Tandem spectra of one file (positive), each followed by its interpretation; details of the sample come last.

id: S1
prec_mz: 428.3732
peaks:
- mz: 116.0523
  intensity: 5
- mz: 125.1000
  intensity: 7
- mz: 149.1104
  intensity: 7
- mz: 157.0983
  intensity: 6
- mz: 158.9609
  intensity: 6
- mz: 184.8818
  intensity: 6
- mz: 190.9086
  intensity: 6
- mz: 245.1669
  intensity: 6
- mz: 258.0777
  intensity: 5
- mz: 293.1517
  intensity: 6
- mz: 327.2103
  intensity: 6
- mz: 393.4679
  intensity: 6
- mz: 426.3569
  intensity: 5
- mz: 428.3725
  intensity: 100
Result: Best ion formula, uncertain: C25H50NO4+. A better scan would help confirm this. RT 14.3 min.

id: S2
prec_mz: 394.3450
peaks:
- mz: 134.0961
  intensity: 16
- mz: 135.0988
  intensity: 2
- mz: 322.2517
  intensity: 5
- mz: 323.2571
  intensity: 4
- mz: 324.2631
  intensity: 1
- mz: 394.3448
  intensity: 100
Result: [M+H]+ of C28H43N; best candidate, uncertain: DODPA, CC(C)(C)CC(C)(C)c1ccc(Nc2ccc(C(C)(C)CC(C)(C)C)cc2)cc1. Estimated probability 0.57. RT 13.4 min.
Peaks:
394.3448 = precursor
322.2517 = C23H32N+ loss of C5H12
134.0961 = C9H12N+
Ranked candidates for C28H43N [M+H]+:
DODPA, CC(C)(C)CC(C)(C)c1ccc(Nc2ccc(C(C)(C)CC(C)(C)C)cc2)cc1, p=0.57
CCCCCC(C)(C)c1ccc(Nc2ccc(C(C)(C)CCCCC)cc2)cc1, p=0.12
CCC(C)(C)C(C)(C)c1ccc(Nc2ccc(C(C)(C)C(C)(C)CC)cc2)cc1, p=0.04
not listed, p=0.27

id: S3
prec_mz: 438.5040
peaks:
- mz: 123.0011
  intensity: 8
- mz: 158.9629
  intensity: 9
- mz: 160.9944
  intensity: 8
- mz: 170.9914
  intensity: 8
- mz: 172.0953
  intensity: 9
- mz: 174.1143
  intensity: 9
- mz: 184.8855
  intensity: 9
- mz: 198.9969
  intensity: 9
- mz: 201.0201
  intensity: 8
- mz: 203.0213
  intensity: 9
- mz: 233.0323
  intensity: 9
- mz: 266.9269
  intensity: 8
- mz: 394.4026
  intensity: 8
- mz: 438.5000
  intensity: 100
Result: Best ion formula, uncertain: C30H64N+. A better scan would help confirm this. RT 12.9 min.

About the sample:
Acquired on: maXis
Study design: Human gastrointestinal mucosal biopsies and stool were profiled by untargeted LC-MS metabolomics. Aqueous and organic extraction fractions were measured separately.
This injection: method: aqueous extract, maXis; run type: blank
Project: Human dataset
Repository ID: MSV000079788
